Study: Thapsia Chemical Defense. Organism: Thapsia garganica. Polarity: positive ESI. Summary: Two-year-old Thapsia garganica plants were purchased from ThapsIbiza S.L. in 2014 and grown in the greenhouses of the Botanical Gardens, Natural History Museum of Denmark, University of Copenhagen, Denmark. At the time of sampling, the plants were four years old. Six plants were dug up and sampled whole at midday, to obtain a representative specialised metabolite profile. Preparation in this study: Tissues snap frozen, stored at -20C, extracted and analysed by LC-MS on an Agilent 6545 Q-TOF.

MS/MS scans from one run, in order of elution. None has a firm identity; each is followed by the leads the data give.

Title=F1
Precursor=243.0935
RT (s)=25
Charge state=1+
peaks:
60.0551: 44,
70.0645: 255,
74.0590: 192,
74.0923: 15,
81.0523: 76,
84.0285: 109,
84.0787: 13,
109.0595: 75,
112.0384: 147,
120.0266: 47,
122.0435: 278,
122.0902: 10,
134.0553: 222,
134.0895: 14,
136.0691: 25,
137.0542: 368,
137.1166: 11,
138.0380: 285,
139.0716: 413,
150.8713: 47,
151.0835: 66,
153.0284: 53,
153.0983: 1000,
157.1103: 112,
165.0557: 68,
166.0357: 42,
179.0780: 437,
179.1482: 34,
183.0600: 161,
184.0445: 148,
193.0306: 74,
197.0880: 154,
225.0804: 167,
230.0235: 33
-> Precursor loses CH2O2 to 197.0880, CH2O2 + H2O to 179.0780. Small ions: 74.0590 C3H8NO+, 70.0645 C4H8N+.

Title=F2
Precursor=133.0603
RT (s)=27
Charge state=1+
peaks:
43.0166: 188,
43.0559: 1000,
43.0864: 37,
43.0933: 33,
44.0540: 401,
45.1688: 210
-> Tentative composition C4H9N2O3+. Much of the strong signal is not assigned to this ion.

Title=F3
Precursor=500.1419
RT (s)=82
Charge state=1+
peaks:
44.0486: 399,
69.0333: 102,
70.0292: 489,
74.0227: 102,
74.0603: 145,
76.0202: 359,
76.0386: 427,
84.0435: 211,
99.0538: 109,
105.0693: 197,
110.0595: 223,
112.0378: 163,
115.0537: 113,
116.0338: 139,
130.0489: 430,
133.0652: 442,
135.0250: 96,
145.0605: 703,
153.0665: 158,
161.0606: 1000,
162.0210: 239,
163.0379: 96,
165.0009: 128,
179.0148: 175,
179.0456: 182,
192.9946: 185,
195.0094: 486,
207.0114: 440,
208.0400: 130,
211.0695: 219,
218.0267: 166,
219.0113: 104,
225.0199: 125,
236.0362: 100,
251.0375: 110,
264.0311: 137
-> Small ions: 130.0489 C5H8NO3+, 116.0338 C4H6NO3+, 115.0537 C9H7+, 105.0693 C8H9+, 84.0435 C4H6NO+, 76.0386 C2H6NO2+, 74.0603 C3H8NO+, 74.0227 C2H4NO2+, 70.0292 C3H4NO+, 44.0486 C2H6N+.

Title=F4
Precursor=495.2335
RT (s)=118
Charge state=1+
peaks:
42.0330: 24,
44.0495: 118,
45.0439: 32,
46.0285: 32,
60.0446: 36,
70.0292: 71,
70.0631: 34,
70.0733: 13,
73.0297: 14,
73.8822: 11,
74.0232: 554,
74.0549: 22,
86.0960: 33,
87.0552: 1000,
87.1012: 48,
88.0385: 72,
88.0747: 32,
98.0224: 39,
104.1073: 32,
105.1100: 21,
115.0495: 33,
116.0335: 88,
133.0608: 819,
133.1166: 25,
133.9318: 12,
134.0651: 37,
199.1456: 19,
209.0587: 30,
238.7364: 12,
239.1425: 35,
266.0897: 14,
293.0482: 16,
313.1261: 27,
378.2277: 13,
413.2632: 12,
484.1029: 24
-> Small ions: 116.0335 C4H6NO3+, 88.0385 C3H6NO2+, 87.0552 C3H7N2O+, 74.0232 C2H4NO2+, 70.0292 C3H4NO+, 44.0495 C2H6N+. Ranked ion formulas (unconfirmed): C24H35N2O9+, score 0.10.

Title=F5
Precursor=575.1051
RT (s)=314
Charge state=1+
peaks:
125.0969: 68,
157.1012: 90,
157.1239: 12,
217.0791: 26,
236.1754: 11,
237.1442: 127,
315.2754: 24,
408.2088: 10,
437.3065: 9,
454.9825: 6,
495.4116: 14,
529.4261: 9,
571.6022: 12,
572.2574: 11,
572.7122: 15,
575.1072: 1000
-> Small ions: 157.1012 C12H13+, 125.0969 C8H13O+.
